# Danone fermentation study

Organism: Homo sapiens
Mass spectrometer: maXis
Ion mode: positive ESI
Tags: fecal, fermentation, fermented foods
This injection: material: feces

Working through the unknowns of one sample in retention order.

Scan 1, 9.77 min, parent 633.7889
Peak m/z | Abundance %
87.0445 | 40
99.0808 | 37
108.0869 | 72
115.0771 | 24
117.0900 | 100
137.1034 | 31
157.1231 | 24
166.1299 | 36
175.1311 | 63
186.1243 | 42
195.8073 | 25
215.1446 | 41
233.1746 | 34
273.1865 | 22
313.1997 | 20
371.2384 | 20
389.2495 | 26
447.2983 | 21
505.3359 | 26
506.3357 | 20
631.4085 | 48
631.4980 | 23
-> Low-mass fragments fit 99.0808 C6H11O+, 87.0445 C4H7O2+.

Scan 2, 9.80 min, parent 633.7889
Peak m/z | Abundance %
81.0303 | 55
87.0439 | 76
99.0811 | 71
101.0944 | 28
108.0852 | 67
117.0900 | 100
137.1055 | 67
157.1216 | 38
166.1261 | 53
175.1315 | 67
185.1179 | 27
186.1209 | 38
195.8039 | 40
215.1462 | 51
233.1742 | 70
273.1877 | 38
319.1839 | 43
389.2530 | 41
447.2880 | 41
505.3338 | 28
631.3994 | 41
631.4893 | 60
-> Low-mass fragments fit 99.0811 C6H11O+, 87.0439 C4H7O2+.

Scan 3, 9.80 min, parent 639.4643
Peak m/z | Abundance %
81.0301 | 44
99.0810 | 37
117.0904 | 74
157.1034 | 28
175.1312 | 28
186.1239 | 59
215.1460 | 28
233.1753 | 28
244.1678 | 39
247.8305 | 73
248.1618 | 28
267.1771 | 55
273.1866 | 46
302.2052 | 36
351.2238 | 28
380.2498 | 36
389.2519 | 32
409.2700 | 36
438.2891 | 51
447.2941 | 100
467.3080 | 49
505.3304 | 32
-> Low-mass fragments fit 99.0810 C6H11O+.

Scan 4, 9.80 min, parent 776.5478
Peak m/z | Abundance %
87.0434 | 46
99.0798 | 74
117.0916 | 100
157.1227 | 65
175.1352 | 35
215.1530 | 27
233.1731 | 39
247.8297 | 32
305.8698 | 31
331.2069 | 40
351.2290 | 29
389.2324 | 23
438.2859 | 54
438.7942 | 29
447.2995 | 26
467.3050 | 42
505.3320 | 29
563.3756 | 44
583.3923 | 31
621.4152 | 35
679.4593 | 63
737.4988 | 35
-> Low-mass fragments fit 157.1227 C9H17O2+, 117.0916 C6H13O2+, 87.0434 C4H7O2+.

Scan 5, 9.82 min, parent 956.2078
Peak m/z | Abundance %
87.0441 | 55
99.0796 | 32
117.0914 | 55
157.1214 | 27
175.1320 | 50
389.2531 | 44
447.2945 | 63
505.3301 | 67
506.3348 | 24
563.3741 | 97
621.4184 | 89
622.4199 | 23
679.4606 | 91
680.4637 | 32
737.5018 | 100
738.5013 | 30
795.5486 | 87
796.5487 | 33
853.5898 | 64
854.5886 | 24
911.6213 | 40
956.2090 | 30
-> Low-mass fragments fit 117.0914 C6H13O2+, 87.0441 C4H7O2+.

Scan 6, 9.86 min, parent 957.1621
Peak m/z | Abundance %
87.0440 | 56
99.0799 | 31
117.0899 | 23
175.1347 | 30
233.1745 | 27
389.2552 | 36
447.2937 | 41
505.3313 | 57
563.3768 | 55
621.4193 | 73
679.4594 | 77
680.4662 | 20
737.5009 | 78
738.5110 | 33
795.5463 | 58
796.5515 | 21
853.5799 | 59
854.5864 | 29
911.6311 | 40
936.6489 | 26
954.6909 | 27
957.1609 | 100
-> Low-mass fragments fit 87.0440 C4H7O2+.

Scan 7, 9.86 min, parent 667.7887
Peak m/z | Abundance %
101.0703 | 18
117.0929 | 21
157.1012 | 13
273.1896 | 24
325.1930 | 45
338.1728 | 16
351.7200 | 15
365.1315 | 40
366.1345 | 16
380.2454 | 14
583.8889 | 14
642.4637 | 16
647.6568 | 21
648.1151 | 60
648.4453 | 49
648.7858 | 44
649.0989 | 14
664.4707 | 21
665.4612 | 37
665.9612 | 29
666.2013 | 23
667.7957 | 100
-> Likely inorganic or metal-containing ion. This scan alone may not settle the call. Confidence 0.65.

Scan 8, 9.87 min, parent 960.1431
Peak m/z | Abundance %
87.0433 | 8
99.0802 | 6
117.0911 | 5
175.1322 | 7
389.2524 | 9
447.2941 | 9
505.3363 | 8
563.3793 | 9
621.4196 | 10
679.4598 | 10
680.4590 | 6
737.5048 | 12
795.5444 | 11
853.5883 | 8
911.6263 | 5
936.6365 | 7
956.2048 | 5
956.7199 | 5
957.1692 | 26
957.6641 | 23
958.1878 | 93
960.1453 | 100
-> Low-mass fragments fit 117.0911 C6H13O2+, 87.0433 C4H7O2+.

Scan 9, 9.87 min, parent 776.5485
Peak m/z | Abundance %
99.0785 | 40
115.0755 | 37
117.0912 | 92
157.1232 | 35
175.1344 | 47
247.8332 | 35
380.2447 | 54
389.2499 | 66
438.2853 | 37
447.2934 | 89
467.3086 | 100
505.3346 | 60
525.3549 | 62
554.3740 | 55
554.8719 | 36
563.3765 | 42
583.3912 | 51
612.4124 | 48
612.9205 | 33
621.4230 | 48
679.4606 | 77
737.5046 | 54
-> Low-mass fragments fit 117.0912 C6H13O2+, 115.0755 C6H11O2+.

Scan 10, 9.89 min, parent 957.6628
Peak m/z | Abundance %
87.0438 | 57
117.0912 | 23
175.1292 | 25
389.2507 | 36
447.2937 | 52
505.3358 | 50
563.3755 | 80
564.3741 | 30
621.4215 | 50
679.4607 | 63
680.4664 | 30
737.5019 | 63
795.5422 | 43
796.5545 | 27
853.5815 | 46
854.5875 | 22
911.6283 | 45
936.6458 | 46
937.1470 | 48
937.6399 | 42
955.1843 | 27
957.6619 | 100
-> Low-mass fragments fit 117.0912 C6H13O2+, 87.0438 C4H7O2+.

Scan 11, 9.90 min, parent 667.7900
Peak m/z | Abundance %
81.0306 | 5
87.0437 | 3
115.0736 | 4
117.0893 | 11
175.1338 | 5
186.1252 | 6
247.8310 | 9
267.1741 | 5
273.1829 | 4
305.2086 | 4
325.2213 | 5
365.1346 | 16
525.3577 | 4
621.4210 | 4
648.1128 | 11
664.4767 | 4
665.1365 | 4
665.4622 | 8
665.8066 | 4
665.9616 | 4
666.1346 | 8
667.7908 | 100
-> Likely inorganic or metal-containing ion. This scan alone may not settle the call. Confidence 0.78.

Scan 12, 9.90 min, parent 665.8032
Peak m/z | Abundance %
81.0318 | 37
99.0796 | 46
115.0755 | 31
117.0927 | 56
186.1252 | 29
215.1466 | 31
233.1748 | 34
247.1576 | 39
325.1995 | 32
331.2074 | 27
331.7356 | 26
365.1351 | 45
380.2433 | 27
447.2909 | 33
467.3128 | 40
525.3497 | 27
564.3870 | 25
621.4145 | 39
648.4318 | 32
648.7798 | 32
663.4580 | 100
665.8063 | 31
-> Likely inorganic or metal-containing ion. This scan alone may not settle the call. Confidence 0.78.

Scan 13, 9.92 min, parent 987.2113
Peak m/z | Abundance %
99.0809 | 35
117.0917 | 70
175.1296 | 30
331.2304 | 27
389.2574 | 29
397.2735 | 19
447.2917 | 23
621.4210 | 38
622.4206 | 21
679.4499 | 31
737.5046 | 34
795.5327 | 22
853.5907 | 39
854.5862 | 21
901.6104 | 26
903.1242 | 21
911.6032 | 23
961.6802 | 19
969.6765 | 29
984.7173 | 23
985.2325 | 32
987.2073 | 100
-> Low-mass fragments fit 117.0917 C6H13O2+, 99.0809 C6H11O+.

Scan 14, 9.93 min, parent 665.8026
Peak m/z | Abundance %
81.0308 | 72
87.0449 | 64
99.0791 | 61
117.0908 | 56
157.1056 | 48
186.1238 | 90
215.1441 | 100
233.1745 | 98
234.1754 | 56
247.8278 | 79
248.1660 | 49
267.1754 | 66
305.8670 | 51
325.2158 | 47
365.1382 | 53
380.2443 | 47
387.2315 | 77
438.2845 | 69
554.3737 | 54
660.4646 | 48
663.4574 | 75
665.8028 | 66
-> Likely inorganic or metal-containing ion. This scan alone may not settle the call. Confidence 0.76.

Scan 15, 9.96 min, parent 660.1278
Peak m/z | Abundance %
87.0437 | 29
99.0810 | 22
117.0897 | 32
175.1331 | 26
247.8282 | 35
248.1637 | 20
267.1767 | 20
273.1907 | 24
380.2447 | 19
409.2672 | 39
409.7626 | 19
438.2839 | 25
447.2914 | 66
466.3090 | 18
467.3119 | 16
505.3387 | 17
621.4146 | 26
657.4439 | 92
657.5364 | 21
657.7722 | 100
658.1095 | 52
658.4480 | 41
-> Low-mass fragments fit 99.0810 C6H11O+, 87.0437 C4H7O2+.

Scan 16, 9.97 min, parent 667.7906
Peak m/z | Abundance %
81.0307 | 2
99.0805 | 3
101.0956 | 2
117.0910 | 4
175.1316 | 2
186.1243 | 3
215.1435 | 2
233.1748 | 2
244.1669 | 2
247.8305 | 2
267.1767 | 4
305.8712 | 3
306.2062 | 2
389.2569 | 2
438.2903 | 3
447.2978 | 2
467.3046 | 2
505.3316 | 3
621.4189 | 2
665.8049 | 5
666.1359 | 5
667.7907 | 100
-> Likely inorganic or metal-containing ion. This scan alone may not settle the call. Confidence 0.78.

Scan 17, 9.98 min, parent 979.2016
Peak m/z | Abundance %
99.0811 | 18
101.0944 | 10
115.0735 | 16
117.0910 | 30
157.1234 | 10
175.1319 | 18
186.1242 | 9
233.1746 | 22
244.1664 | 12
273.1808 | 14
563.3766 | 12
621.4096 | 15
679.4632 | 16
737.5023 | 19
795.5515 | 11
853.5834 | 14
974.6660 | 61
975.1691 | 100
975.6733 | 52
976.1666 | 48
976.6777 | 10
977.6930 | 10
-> Low-mass fragments fit 117.0910 C6H13O2+, 99.0811 C6H11O+.

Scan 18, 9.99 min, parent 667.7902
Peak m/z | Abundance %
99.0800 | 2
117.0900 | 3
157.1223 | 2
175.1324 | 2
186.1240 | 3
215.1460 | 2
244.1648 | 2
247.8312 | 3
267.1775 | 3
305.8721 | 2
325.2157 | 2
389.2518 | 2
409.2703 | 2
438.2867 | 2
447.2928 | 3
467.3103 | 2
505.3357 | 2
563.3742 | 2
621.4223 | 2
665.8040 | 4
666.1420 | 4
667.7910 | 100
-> Likely inorganic or metal-containing ion. This scan alone may not settle the call. Confidence 0.78.

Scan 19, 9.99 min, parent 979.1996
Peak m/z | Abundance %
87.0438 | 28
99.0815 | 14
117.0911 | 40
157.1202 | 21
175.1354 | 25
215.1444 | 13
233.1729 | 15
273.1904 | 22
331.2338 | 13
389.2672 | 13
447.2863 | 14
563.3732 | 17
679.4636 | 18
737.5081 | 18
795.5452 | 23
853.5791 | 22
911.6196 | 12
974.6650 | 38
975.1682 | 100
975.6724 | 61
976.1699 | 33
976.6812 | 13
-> Low-mass fragments fit 117.0911 C6H13O2+, 87.0438 C4H7O2+.

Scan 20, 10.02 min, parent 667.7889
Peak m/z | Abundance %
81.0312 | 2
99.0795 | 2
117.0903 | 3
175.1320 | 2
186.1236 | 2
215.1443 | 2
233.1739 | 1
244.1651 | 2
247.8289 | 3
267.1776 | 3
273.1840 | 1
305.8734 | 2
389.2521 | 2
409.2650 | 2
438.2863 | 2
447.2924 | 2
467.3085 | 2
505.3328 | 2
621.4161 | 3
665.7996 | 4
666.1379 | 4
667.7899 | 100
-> Likely inorganic or metal-containing ion. This scan alone may not settle the call. Confidence 0.78.

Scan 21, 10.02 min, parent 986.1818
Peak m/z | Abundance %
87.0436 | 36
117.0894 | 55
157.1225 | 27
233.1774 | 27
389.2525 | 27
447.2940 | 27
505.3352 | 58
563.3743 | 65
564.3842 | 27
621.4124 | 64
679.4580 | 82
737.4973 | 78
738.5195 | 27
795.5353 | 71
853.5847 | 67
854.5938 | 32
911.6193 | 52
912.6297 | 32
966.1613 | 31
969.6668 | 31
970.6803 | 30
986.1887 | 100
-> Low-mass fragments fit 157.1225 C9H17O2+, 87.0436 C4H7O2+.

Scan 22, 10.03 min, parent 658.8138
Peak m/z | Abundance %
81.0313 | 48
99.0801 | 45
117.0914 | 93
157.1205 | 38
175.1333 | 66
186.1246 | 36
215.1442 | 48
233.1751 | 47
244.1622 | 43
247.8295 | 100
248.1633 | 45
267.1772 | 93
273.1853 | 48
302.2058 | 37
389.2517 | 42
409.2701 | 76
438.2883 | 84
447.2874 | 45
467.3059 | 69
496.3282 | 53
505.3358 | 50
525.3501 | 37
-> Low-mass fragments fit 117.0914 C6H13O2+.
